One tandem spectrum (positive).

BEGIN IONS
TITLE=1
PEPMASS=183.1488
156.1374 100 C9H18NO+ (HCN lost)
183.1496 67 C10H19N2O+ (precursor)
159.9678 21
161.0960 15
157.1400 12
155.0339 8
124.1104 7
156.9809 7
115.9768 7
158.9430 6
84.9621 6
179.1139 6
155.9680 5
178.9951 5
END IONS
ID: Tentative composition C10H19N2O+. It comes off at 182 s.

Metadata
Source: Homo sapiens
Acquired on: impact
Study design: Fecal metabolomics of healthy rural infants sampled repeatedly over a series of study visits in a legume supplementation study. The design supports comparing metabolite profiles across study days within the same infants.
Sample: extract: ethanol-water (9:1); method: C18 reverse phase, ESI positive, Maxis Impact HD; material: feces; clinical group: healthy; time: day 0
Dataset: Malawi Legume Study
Tags: Stool, metabolomics
Accession: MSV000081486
